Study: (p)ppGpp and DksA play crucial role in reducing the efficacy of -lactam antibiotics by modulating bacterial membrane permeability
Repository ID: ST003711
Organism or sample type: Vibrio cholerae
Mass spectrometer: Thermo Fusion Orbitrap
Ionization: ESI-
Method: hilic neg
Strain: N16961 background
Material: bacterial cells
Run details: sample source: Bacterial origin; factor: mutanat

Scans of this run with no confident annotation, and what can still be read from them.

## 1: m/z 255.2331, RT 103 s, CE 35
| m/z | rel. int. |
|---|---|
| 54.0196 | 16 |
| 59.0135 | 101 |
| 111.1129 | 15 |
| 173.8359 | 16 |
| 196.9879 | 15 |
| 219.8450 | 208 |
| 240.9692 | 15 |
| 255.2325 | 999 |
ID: Tentative composition C16H31O2-.

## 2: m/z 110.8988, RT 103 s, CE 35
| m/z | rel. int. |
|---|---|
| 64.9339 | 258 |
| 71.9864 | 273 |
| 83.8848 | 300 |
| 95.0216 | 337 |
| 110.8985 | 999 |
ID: Likely inorganic or metal-containing ion. Confidence 0.65.

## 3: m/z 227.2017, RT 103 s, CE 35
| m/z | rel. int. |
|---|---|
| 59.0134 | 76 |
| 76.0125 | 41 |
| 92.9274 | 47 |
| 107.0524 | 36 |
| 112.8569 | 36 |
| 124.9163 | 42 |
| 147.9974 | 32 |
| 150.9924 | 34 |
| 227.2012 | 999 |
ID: The ion is C14H27O2-.

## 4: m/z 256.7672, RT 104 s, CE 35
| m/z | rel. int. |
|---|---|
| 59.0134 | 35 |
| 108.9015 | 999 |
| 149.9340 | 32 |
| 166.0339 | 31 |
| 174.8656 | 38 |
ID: Likely inorganic or metal-containing ion. Confidence 0.65.

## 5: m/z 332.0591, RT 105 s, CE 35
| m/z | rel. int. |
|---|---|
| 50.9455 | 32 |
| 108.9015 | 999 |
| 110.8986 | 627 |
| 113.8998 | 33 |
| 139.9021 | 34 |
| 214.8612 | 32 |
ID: Likely inorganic or metal-containing ion. Confidence 0.65. The spectrum may be mixed.

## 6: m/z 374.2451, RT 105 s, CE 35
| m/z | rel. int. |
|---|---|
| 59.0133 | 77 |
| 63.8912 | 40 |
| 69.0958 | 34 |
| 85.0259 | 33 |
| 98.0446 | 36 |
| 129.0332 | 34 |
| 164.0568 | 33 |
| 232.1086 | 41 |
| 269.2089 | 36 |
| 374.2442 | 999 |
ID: Tentative composition C21H32N3O3-. Another ion of the same compound would help confirm this.

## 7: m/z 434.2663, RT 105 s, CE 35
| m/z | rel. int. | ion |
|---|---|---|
| 59.0133 | 50 | C2H3O2- |
| 374.2442 | 999 | C21H32N3O3- (C2H4O2 lost) |
| 375.2480 | 94 |  |
ID: C23H36N3O5-; most likely C21H33N3O3 as [M+CH3COO]-. No structure assigned. Class: Benzene and substituted derivatives. Confidence 0.78.
Candidates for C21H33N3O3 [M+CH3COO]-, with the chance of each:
  0.31 CC(C)(C)C(=O)Nc1cc(NC(=O)C(C)(C)C)cc(NC(=O)C(C)(C)C)c1
  0.04 N-[3,5-bis(3-methylbutanoylamino)phenyl]-3-methylbutanamide, CC(C)CC(=O)Nc1cc(NC(=O)CC(C)C)cc(NC(=O)CC(C)C)c1
  0.65 none of these

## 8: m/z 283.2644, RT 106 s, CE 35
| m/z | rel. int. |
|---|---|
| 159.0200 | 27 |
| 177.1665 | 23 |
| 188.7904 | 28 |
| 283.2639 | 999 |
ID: Tentative composition C18H35O2-.

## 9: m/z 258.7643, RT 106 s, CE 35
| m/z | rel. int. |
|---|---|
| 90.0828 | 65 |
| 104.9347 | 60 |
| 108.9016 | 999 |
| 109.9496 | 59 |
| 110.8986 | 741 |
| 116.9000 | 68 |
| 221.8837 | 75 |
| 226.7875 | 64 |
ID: Likely inorganic or metal-containing ion. Confidence 0.65.

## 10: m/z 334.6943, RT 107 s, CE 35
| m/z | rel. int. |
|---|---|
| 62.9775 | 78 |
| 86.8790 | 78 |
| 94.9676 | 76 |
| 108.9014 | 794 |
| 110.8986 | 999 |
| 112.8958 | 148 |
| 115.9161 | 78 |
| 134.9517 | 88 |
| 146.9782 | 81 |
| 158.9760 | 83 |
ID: Likely inorganic or metal-containing ion. Confidence 0.80.

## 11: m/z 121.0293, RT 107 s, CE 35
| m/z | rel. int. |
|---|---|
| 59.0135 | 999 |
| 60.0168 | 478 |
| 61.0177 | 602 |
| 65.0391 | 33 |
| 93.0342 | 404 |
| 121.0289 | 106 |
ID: C7H5O2-; most likely C7H6O2 as [M-H]-. No structure assigned.

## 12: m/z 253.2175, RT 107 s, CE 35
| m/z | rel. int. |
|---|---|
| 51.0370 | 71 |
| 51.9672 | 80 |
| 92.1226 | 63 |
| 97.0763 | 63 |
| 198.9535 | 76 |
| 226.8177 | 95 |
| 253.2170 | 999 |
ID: Tentative composition C16H29O2-.

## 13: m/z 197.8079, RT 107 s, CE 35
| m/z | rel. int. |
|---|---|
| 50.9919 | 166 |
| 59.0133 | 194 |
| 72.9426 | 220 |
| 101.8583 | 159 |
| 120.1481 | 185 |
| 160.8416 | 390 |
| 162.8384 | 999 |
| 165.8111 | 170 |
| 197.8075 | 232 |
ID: Likely inorganic or metal-containing ion. Confidence 0.80.

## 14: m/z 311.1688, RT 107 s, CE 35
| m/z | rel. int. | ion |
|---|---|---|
| 66.9291 | 51 |  |
| 127.0455 | 62 |  |
| 141.1088 | 52 |  |
| 183.0117 | 392 | C8H7O3S- |
| 210.0665 | 44 |  |
| 223.0338 | 48 |  |
| 311.1680 | 999 | C17H27O3S- precursor |
ID: Tentative composition C17H27O3S-. Confidence 0.65.
Candidates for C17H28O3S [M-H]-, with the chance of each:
  0.10 C11-LAS, CCCCCCC(CCCC)c1ccc(S(=O)(=O)O)cc1
  0.04 4-undecan-3-ylbenzenesulfonic acid, CCCCCCCCC(CC)c1ccc(S(=O)(=O)O)cc1
  0.04 4-undecylbenzenesulfonic acid, CCCCCCCCCCCc1ccc(S(=O)(=O)O)cc1
  0.82 none of these

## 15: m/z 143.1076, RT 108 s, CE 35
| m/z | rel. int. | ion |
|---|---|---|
| 59.0135 | 418 | C2H3O2- (C6H12 lost) |
| 72.9426 | 119 |  |
| 102.9198 | 44 |  |
| 109.9559 | 41 |  |
| 114.1117 | 46 |  |
| 143.1072 | 999 | C8H15O2- precursor |
ID: C8H15O2-; most likely C8H16O2 as [M-H]-. No structure assigned. Confidence 0.75.
Candidates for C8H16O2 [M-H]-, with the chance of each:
  0.23 Hexyl acetate, CCCCCCOC(C)=O
  0.77 none of these

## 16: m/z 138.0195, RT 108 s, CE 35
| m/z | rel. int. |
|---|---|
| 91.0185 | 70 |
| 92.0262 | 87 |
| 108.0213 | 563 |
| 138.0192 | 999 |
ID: C6H4NO3-; most likely C6H5NO3 as [M-H]-. No structure assigned.

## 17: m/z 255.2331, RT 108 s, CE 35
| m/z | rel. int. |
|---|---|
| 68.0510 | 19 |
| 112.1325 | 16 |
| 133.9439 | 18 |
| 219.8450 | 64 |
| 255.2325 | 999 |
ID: Tentative composition C16H31O2-.

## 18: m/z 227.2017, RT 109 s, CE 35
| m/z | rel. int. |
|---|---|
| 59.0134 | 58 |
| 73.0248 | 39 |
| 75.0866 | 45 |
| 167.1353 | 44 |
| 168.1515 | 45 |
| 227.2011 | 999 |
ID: C14H27O2-; most likely C14H28O2 as [M-H]-. No structure assigned.

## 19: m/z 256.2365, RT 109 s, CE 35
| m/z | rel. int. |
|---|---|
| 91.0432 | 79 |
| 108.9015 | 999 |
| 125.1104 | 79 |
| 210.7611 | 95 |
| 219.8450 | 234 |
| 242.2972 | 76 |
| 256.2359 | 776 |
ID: Tentative composition C16H31O2-. What was isolated is the M+1 isotope of that ion.

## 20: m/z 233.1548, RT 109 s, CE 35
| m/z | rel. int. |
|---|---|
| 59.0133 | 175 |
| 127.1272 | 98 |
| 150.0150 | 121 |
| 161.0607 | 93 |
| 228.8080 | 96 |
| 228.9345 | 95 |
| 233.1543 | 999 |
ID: The ion is C15H21O2-.

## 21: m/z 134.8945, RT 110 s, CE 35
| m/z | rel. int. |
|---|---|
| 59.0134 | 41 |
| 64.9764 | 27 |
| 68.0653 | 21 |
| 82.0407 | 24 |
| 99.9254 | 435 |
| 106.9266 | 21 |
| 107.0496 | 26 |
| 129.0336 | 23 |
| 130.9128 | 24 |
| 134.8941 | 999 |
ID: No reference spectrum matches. Formula: undetermined.

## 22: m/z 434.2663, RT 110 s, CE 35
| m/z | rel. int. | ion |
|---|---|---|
| 59.0134 | 24 |  |
| 107.0643 | 20 |  |
| 374.2442 | 999 | C21H32N3O3- (C2H4O2 lost) |
| 375.2495 | 88 |  |
ID: C23H36N3O5-; most likely C21H33N3O3 as [M+CH3COO]-. No structure assigned. Confidence 0.78.
Candidates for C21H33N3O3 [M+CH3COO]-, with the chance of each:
  0.31 CC(C)(C)C(=O)Nc1cc(NC(=O)C(C)(C)C)cc(NC(=O)C(C)(C)C)c1
  0.04 N-[3,5-bis(3-methylbutanoylamino)phenyl]-3-methylbutanamide, CC(C)CC(=O)Nc1cc(NC(=O)CC(C)C)cc(NC(=O)CC(C)C)c1
  0.65 none of these

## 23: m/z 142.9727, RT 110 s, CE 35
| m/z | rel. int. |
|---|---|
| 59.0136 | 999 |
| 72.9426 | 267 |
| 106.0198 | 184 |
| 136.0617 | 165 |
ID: Likely inorganic or metal-containing ion. A better scan would help confirm this. Confidence 0.78. The spectrum may be mixed.

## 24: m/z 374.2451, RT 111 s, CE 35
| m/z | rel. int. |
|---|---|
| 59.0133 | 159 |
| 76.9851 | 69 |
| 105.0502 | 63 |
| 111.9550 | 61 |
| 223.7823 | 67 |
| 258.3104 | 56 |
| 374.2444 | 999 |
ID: Tentative composition C21H32N3O3-. Another ion of the same compound would help confirm this.

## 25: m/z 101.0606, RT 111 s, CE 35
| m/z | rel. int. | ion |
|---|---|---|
| 57.9997 | 138 |  |
| 59.0135 | 999 | C2H3O2- (C3H6 lost) |
| 75.1105 | 157 |  |
| 101.0604 | 293 | C5H9O2- precursor |
ID: Tentative composition C5H9O2-. Confidence 0.54.

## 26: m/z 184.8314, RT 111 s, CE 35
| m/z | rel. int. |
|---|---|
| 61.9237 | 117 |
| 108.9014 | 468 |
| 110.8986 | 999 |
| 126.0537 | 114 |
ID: Likely inorganic or metal-containing ion. Confidence 0.65.

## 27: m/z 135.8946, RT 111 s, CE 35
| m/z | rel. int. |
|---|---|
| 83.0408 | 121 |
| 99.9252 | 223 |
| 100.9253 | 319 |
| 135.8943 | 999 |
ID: Likely inorganic or metal-containing ion. A better scan would help confirm this. Confidence 0.78.

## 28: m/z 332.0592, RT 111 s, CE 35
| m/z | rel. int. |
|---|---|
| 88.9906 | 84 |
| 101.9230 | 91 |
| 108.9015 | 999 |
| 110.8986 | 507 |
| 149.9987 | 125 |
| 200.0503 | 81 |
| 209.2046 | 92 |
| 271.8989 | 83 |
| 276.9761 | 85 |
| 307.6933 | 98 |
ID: Likely inorganic or metal-containing ion. Confidence 0.65. The spectrum may be mixed.

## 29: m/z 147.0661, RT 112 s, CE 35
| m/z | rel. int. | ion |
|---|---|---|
| 59.0133 | 255 | C2H3O2- (C4H8O2 lost) |
| 60.0888 | 62 |  |
| 62.9066 | 61 |  |
| 71.0499 | 999 | C4H7O- (C2H4O3 lost) |
| 72.0484 | 56 |  |
| 100.0712 | 60 |  |
| 102.9394 | 55 |  |
| 111.0193 | 221 |  |
| 121.0918 | 60 |  |
| 147.0659 | 336 | C6H11O4- precursor |
ID: The ion is C6H11O4-. A better scan would help confirm this. Confidence 0.97.

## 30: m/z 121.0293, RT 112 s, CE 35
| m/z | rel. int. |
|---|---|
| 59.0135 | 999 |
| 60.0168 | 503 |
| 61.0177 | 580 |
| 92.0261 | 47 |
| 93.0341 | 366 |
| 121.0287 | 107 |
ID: C7H5O2-; most likely C7H6O2 as [M-H]-. No structure assigned.
